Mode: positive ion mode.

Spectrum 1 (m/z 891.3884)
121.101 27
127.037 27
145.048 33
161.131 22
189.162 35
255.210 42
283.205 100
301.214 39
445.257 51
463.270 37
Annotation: Tentatively C=C1CC23CCC4C(C)(C(=O)OC5OC(COC(=O)CC(=O)O)C(O)C(O)C5O)CCCC4(C)C2CCC1(OC1OC(CO)C(O)C(O)C1OC1OC(CO)C(O)C(O)C1O)C3 or a related isomer (C41H62O21, [M+H]+). Estimated probability 0.52. It comes off at 4.7 min.
Structure candidates for C41H62O21 [M+H]+, most likely first: C=C1CC23CCC4C(C)(C(=O)OC5OC(COC(=O)CC(=O)O)C(O)C(O)C5O)CCCC4(C)C2CCC1(OC1OC(CO)C(O)C(O)C1OC1OC(CO)C(O)C(O)C1O)C3: 0.18; C=C1CC23CCC4C(C)(C(=O)OC5OC(CO)C(O)C(O)C5O)CCCC4(C)C2CCC1(OC1OC(CO)C(O)C(O)C1OC1OC(COC(=O)CC(=O)O)C(O)C(O)C1O)C3: 0.08; other: 0.74
Annotated peaks: 301.214 = C20H29O2+; 283.205 = C20H27O+; 255.210 = C19H27+; 189.162 = C14H21+; 161.131 = C12H17+; 145.048 = C6H9O4+; 127.037 = C6H7O3+; 121.101 = C9H13+

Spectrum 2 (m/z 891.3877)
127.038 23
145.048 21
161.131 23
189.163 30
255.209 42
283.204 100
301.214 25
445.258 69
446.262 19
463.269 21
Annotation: Tentatively C=C1CC23CCC4C(C)(C(=O)OC5OC(COC(=O)CC(=O)O)C(O)C(O)C5O)CCCC4(C)C2CCC1(OC1OC(CO)C(O)C(O)C1OC1OC(CO)C(O)C(O)C1O)C3 or a related isomer (C41H62O21, [M+H]+). Class: Prenol lipids. Estimated probability 0.52. It comes off at 4.7 min.
Structure candidates for C41H62O21 [M+H]+, most likely first: C=C1CC23CCC4C(C)(C(=O)OC5OC(COC(=O)CC(=O)O)C(O)C(O)C5O)CCCC4(C)C2CCC1(OC1OC(CO)C(O)C(O)C1OC1OC(CO)C(O)C(O)C1O)C3: 0.18; C=C1CC23CCC4C(C)(C(=O)OC5OC(CO)C(O)C(O)C5O)CCCC4(C)C2CCC1(OC1OC(CO)C(O)C(O)C1OC1OC(COC(=O)CC(=O)O)C(O)C(O)C1O)C3: 0.08; other: 0.74
Annotated peaks: 463.269 = C26H39O7+; 301.214 = C20H29O2+; 283.204 = C20H27O+; 255.209 = C19H27+; 189.163 = C14H21+; 161.131 = C12H17+; 145.048 = C6H9O4+; 127.038 = C6H7O3+

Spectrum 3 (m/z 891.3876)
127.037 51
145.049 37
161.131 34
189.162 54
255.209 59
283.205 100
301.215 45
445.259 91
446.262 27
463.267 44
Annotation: Tentatively C=C1CC23CCC4C(C)(C(=O)OC5OC(COC(=O)CC(=O)O)C(O)C(O)C5O)CCCC4(C)C2CCC1(OC1OC(CO)C(O)C(O)C1OC1OC(CO)C(O)C(O)C1O)C3 or a related isomer (C41H62O21, [M+H]+). Estimated probability 0.52. It comes off at 4.7 min.
Structure candidates for C41H62O21 [M+H]+, most likely first: C=C1CC23CCC4C(C)(C(=O)OC5OC(COC(=O)CC(=O)O)C(O)C(O)C5O)CCCC4(C)C2CCC1(OC1OC(CO)C(O)C(O)C1OC1OC(CO)C(O)C(O)C1O)C3: 0.18; C=C1CC23CCC4C(C)(C(=O)OC5OC(CO)C(O)C(O)C5O)CCCC4(C)C2CCC1(OC1OC(CO)C(O)C(O)C1OC1OC(COC(=O)CC(=O)O)C(O)C(O)C1O)C3: 0.08; other: 0.74
Annotated peaks: 463.267 = C26H39O7+; 301.215 = C20H29O2+; 283.205 = C20H27O+; 255.209 = C19H27+; 189.162 = C14H21+; 161.131 = C12H17+; 145.049 = C6H9O4+; 127.037 = C6H7O3+

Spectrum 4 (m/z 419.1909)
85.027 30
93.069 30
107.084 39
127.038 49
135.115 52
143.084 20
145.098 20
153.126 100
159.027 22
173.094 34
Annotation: Likely formula C19H30O10 ([M+H]+, ion C19H31O10+). Estimated probability 0.71. It comes off at 4.4 min.
Structure candidates for C19H30O10 [M+H]+, most likely first: CC(C)C1=CC(OC2OC(COC(=O)CC(=O)O)C(O)C(O)C2O)C(C)(O)CC1: 0.13; CC(C)C1=C(OC2OC(COC(=O)CC(=O)O)C(O)C(O)C2O)CC(C)(O)CC1: 0.05; other: 0.82
Annotated peaks: 173.094 = C12H13O+; 159.027 = C6H7O5+; 153.126 = C10H17O+; 145.098 = C11H13+; 143.084 = C11H11+; 135.115 = C10H15+; 127.038 = C6H7O3+; 107.084 = C8H11+; 93.069 = C7H9+; 85.027 = C4H5O2+

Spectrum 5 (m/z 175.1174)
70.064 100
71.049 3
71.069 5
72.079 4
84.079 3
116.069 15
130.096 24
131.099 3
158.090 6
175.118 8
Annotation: Likely Arginine, NC(N)=NCCCC(N)C(=O)O (C6H14N4O2, [M+H]+). Class: Carboxylic acids and derivatives. Estimated probability 0.85. It comes off at 0.2 min.
Structure candidates for C6H14N4O2 [M+H]+, most likely first: Arginine, NC(N)=NCCCC(N)C(=O)O: 0.85; other: 0.15
Annotated peaks: 175.118 = precursor; 158.090 = C6H12N3O2+; 130.096 = C5H12N3O+; 116.069 = C5H10NO2+ from *CCCC(N)C(=O)O; 70.064 = C4H8N+

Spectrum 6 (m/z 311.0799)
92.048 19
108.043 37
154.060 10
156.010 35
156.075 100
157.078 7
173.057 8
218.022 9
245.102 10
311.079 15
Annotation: Tentatively Sulfadimethoxine, COc1cc(NS(=O)(=O)c2ccc(N)cc2)nc(OC)n1 (C12H14N4O4S, [M+H]+). Class: Benzene and substituted derivatives. A better scan would help confirm this. Estimated probability 0.69. It comes off at 4.3 min.
Structure candidates for C12H14N4O4S [M+H]+, most likely first: Sulfadimethoxine, COc1cc(NS(=O)(=O)c2ccc(N)cc2)nc(OC)n1: 0.69; Sulfadoxine, COc1ncnc(NS(=O)(=O)c2ccc(N)cc2)c1OC: 0.07; sulphamoprine, COc1cc(OC)nc(NS(=O)(=O)c2ccc(N)cc2)n1: 0.05; other: 0.19
Annotated peaks: 311.079 = precursor; 245.102 = C12H13N4O2+; 218.022 = C6H8N3O4S+; 156.075 = C6H10N3O2+; 156.010 = C6H6NO2S+; 154.060 = C6H8N3O2+; 108.043 = C6H6NO+; 92.048 = C6H6N+

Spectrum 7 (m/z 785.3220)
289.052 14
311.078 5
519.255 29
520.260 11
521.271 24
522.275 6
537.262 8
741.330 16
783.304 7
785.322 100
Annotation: Likely formula C35H54O18 ([M+Na]+, ion C35H54NaO18+). Class: Prenol lipids. Estimated probability 0.89. It comes off at 4.4 min.
Annotated peaks: 741.330 = C34H54NaO16+

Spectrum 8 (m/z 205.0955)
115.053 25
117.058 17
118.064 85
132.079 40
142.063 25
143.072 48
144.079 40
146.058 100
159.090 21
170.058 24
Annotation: Likely Tryptophan, NC(Cc1c[nH]c2ccccc12)C(=O)O (C11H12N2O2, [M+H]+). Class: Indoles and derivatives. Estimated probability 0.72. It comes off at 0.9 min.
Structure candidates for C11H12N2O2 [M+H]+, most likely first: Tryptophan, NC(Cc1c[nH]c2ccccc12)C(=O)O: 0.72; other: 0.28
Annotated peaks: 170.058 = C11H8NO+; 159.090 = C10H11N2+ tryptophan immonium; 146.058 = C9H8NO+; 144.079 = C10H10N+; 142.063 = C10H8N+; 132.079 = C9H10N+ from *Cc1c[nH]c2ccccc12; 118.064 = C8H8N+ from *c1c[nH]c2ccccc12; 115.053 = C9H7+

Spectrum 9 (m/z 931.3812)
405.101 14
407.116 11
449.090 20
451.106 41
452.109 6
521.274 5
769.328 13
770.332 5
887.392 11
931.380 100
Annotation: Tentative composition C41H64NaO22+. Estimated probability 0.69. It comes off at 4.7 min.

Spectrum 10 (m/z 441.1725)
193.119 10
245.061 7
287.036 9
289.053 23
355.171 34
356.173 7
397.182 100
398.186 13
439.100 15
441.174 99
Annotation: Likely formula C19H30O10 ([M+Na]+, ion C19H30NaO10+). Estimated probability 0.89. It comes off at 4.3 min.
Annotated peaks: 441.174 = precursor; 397.182 = C18H30NaO8+

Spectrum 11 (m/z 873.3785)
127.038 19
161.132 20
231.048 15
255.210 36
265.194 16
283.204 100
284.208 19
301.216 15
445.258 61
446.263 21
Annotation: Tentative composition C41H61O20+. Estimated probability 0.54. It comes off at 4.7 min.
Annotated peaks: 301.216 = C20H29O2+; 283.204 = C20H27O+; 265.194 = C20H25+; 255.210 = C19H27+; 231.048 = C9H11O7+; 161.132 = C12H17+; 127.038 = C6H7O3+

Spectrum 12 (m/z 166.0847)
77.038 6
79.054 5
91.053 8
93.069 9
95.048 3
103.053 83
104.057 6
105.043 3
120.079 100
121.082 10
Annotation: Likely formula C9H11NO2 ([M+H]+, ion C9H12NO2+). Estimated probability 0.88. It comes off at 0.5 min.
Structure candidates for C9H11NO2 [M+H]+, most likely first: Phenylalanine, NC(Cc1ccccc1)C(=O)O: 0.30; other: 0.70
Annotated peaks: 120.079 = C8H10N+; 103.053 = C8H7+; 93.069 = C7H9+; 91.053 = C7H7+; 79.054 = C6H7+; 77.038 = C6H5+

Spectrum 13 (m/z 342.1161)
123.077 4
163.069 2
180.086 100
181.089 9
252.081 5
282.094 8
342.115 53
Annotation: Tentative composition C15H20NO8+. A better scan would help confirm this. Estimated probability 0.71. It comes off at 0.4 min.
Structure candidates for C15H19NO8 [M+H]+, most likely first: O=C(O)C(Cc1ccccc1)NCC(=O)C(O)C(O)C(O)C(=O)O: 0.08; O=C(O)C(Cc1ccccc1)NC(=O)C1OC(O)C(O)C(O)C1O (in silico): 0.07; other: 0.85
Annotated peaks: 342.115 = precursor; 282.094 = C13H16NO6+; 180.086 = C6H14NO5+

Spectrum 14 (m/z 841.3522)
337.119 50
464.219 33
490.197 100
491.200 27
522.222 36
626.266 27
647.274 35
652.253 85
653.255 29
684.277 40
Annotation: Tentatively COC(=O)C1C(=O)c2c([nH]c(Cc3[nH]c(C=O)c(C)c3CCOC3OC(CO)C(O)C(O)C3O)c2C)C1c1[nH]c(CC2NC(=O)C(C(O)CO)=C2C)c(C)c1CCC(=O)O or a related isomer (C41H52N4O15, [M+H]+). Estimated probability 0.69. It comes off at 4.1 min.
Structure candidates for C41H52N4O15 [M+H]+, most likely first: COC(=O)C1C(=O)c2c([nH]c(Cc3[nH]c(C=O)c(C)c3CCOC3OC(CO)C(O)C(O)C3O)c2C)C1c1[nH]c(CC2NC(=O)C(C(O)CO)=C2C)c(C)c1CCC(=O)O: 0.69; other: 0.31

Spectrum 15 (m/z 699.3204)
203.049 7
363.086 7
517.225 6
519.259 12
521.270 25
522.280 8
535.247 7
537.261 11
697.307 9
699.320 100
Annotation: Likely formula C32H52O15 ([M+Na]+, ion C32H52NaO15+). A better scan would help confirm this. Estimated probability 0.80. It comes off at 4.2 min.
Annotated peaks: 699.320 = precursor; 537.261 = C26H42NaO10+; 535.247 = C26H40NaO10+; 519.259 = C21H43O14+

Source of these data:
Source given for the study: food metagenome
Acquired on: maXis
Preparation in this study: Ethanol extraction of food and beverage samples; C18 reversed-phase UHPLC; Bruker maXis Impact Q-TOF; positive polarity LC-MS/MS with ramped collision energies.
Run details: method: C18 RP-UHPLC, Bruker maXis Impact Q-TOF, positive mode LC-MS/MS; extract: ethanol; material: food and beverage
Study: Global Foodomics dataset 3500
Tags: food
